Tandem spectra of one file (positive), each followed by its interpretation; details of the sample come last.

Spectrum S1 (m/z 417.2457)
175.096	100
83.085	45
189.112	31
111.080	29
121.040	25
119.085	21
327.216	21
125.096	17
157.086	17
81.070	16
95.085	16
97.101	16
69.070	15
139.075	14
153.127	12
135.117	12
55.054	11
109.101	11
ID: By mass alone: 157.086 C8H13O3+, 153.127 C10H17O+, 135.117 C10H15+, 125.096 C8H13O+, 119.085 C9H11+, 111.080 C7H11O+, 109.101 C8H13+, 97.101 C7H13+, 95.085 C7H11+, 83.085 C6H11+, 81.070 C6H9+, 69.070 C5H9+, 55.054 C4H7+. No confident formula. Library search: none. tR 354 s.

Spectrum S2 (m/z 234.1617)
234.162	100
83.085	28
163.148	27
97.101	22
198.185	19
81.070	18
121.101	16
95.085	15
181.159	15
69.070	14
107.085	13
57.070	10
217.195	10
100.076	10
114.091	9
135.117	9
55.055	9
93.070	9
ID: [M+H]+ of C12H24ClNO; a weak lead is 12-chlorododecanamide, NC(=O)CCCCCCCCCCCCl or something close to it. (p = 0.65). tR 352 s.
Ranked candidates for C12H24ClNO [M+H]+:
- 0.65 12-chlorododecanamide, NC(=O)CCCCCCCCCCCCl
- 0.35 not listed
Peaks:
- 55.055 = C4H7+
- 57.070 = C4H9+
- 69.070 = C5H9+
- 81.070 = C6H9+
- 83.085 = C6H11+
- 93.070 = C7H9+
- 95.085 = C7H11+
- 97.101 = C7H13+
- 100.076 = C5H10NO+
- 107.085 = C8H11+
- 114.091 = C6H12NO+
- 121.101 = C9H13+
- 198.185 = C12H24NO+ loss of HCl
- 234.162 = C12H25ClNO+ precursor

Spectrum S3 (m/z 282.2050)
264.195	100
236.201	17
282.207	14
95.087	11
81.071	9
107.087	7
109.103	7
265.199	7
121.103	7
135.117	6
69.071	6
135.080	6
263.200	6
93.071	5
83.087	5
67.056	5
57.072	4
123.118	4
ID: Best ion formula, uncertain: C16H28NO3+. This ion alone may not settle the call. (p = 0.78). tR 347 s.
Peaks:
- 135.080 = C9H11O+
- 135.117 = C10H15+
- 236.201 = C15H26NO+ loss of CH2O2
- 264.195 = C16H26NO2+ loss of H2O
- 282.207 = C16H28NO3+ precursor

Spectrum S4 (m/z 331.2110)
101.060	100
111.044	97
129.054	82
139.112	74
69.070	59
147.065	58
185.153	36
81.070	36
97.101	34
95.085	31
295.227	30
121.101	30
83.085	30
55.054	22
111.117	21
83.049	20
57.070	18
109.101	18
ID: Mass differences fit C6H10O4 to 185.153. By mass alone: 147.065 C6H11O4+, 139.112 C9H15O+, 129.054 C6H9O3+, 121.101 C9H13+, 111.117 C8H15+, 111.044 C6H7O2+, 109.101 C8H13+, 101.060 C5H9O2+, 97.101 C7H13+, 95.085 C7H11+, 83.085 C6H11+, 83.049 C5H7O+, 81.070 C6H9+, 69.070 C5H9+, 57.070 C4H9+, 55.054 C4H7+. No confident formula. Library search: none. tR 351 s.

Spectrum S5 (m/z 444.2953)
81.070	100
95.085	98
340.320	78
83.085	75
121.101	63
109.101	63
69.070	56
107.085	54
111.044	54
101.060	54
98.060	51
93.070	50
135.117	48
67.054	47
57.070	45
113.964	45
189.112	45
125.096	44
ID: Best ion formula, uncertain: C23H42NO7+. This scan alone may not settle the call. (p = 0.64). tR 352 s.
Peaks:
- 57.070 = C4H9+
- 67.054 = C5H7+
- 69.070 = C5H9+
- 81.070 = C6H9+
- 83.085 = C6H11+
- 93.070 = C7H9+
- 95.085 = C7H11+
- 98.060 = C5H8NO+
- 101.060 = C5H9O2+
- 107.085 = C8H11+
- 109.101 = C8H13+
- 111.044 = C6H7O2+
- 121.101 = C9H13+
- 125.096 = C8H13O+
- 135.117 = C10H15+
- 189.112 = C9H17O4+

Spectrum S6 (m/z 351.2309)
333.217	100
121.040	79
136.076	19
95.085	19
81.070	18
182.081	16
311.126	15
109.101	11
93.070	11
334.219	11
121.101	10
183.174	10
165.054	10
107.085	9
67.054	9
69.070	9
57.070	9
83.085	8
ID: By mass alone: 136.076 C8H10NO+, 121.101 C9H13+, 109.101 C8H13+, 107.085 C8H11+, 95.085 C7H11+, 93.070 C7H9+, 83.085 C6H11+, 81.070 C6H9+, 69.070 C5H9+, 67.054 C5H7+, 57.070 C4H9+. No confident formula. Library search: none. tR 353 s.

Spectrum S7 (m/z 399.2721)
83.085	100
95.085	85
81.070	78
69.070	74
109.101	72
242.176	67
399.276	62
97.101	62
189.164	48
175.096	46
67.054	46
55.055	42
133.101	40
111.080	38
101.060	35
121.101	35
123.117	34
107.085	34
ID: By mass alone: 133.101 C10H13+, 123.117 C9H15+, 121.101 C9H13+, 111.080 C7H11O+, 109.101 C8H13+, 107.085 C8H11+, 101.060 C5H9O2+, 97.101 C7H13+, 95.085 C7H11+, 83.085 C6H11+, 81.070 C6H9+, 69.070 C5H9+, 67.054 C5H7+, 55.055 C4H7+. No confident formula. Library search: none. tR 351 s.

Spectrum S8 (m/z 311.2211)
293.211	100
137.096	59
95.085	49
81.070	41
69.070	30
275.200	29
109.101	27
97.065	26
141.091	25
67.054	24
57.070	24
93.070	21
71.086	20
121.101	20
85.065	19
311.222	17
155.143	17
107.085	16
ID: Mass differences fit H2O to 293.211, 2 H2O to 275.200. By mass alone: 155.143 C10H19O+, 141.091 C8H13O2+, 137.096 C9H13O+, 121.101 C9H13+, 109.101 C8H13+, 107.085 C8H11+, 97.065 C6H9O+, 95.085 C7H11+, 93.070 C7H9+, 85.065 C5H9O+, 81.070 C6H9+, 71.086 C5H11+, 69.070 C5H9+, 67.054 C5H7+, 57.070 C4H9+. No confident formula. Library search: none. tR 352 s.

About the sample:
Source given for the study: built environment
Acquired on: Q Exactive
Setting: research building
Method: C18 positive ESI Q Exactive Plus
Material: metal surface swab
Extract: 50% ethanol
Surface location: door_handle_lab
Project: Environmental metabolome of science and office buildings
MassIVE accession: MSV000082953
